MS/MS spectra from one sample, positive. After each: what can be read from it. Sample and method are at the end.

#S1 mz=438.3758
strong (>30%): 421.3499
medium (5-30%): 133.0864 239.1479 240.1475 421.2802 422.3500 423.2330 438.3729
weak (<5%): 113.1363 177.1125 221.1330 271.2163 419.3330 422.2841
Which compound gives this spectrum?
Best ion formula, uncertain: C23H52NO6+. Confidence 0.53. Eluted at 6.8 min.
Structure candidates for C23H48O6 [M+NH4]+, most likely first: 22% 2-[2-[2-[2-(2-tridecoxyethoxy)ethoxy]ethoxy]ethoxy]ethanol, CCCCCCCCCCCCCOCCOCCOCCOCCOCCO | 78% something else
Peak formulas, by exact mass: 422.3500 C22H48NO6+ | 421.3499 C23H49O6+ | 239.1479 C10H23O6+

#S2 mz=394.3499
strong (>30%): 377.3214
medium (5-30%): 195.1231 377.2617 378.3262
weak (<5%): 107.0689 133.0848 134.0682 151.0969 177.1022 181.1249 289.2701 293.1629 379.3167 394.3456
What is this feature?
The ion is C21H48NO5+. A better scan would help confirm this. Eluted at 6.8 min.

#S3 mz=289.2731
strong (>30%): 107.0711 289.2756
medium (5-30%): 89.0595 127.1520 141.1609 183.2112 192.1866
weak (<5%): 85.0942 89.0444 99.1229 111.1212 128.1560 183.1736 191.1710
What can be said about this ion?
C17H37O3+; most likely C17H36O3 as [M+H]+. No structure assigned. A better scan would help confirm this. Confidence 0.89. Eluted at 6.8 min.
Structure candidates for C17H36O3 [M+H]+, most likely first: 10% 2-(2-tridecoxyethoxy)ethanol, CCCCCCCCCCCCCOCCOCCO | 90% something else
Peak formulas, by exact mass: 289.2756 precursor | 183.2112 C13H27+ | 107.0711 C4H11O3+

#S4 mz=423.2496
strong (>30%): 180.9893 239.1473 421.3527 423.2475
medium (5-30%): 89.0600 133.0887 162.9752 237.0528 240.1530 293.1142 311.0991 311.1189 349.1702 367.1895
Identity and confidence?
[M+H]+ of C20H39O7P; best candidate, uncertain: dibutyl 2-dibutoxyphosphorylbutanedioate, CCCCOC(=O)CC(C(=O)OCCCC)P(=O)(OCCCC)OCCCC. A better scan would help confirm this. Confidence 0.58. Eluted at 6.8 min.
Structure candidates for C20H39O7P [M+H]+, most likely first: 58% dibutyl 2-dibutoxyphosphorylbutanedioate, CCCCOC(=O)CC(C(=O)OCCCC)P(=O)(OCCCC)OCCCC | 7% (1,4-dioctoxy-1,4-dioxobutan-2-yl)phosphonic acid, CCCCCCCCOC(=O)CC(C(=O)OCCCCCCCC)P(=O)(O)O | 3% 2-dioctoxyphosphorylbutanedioic acid, CCCCCCCCOP(=O)(OCCCCCCCC)C(CC(=O)O)C(=O)O | 32% something else
Peak formulas, by exact mass: 423.2475 precursor | 367.1895 C16H32O7P+ | 293.1142 C12H22O6P+ | 237.0528 C8H14O6P+ | 180.9893 C4H6O6P+ | 89.0600 C4H9O2+

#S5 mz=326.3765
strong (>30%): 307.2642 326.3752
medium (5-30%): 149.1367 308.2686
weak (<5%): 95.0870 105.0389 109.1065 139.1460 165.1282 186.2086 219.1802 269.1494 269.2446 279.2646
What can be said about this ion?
The ion is C22H48N+. A better scan would help confirm this. Eluted at 6.9 min.

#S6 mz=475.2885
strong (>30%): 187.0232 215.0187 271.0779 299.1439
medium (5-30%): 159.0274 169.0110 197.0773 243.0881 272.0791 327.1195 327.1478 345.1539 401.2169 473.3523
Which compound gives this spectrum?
The ion is C24H43O9+. A better scan would help confirm this. Some main peaks are unassigned, so the spectrum may be mixed. Eluted at 6.9 min.

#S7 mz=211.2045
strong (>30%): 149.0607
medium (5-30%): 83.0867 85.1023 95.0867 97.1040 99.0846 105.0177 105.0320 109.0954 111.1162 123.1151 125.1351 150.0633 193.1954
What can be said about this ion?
The ion is C14H27O+. A better scan would help confirm this. Some main peaks are unassigned, so the spectrum may be mixed. Eluted at 7.0 min.

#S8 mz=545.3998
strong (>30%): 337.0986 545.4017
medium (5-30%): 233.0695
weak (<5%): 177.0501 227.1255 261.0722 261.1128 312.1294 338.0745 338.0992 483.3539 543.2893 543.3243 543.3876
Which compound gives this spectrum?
Best ion formula, uncertain: C28H58NaO8+. This ion alone may not settle the call. Eluted at 7.0 min.

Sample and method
Organism or sample type: Homo sapiens
Acquired on: maXis
Treatment: decomposition of donor body outdoors
Material: skin swab
Method: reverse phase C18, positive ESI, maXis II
Clinical group: deceased
Extract: 80% methanol
Title: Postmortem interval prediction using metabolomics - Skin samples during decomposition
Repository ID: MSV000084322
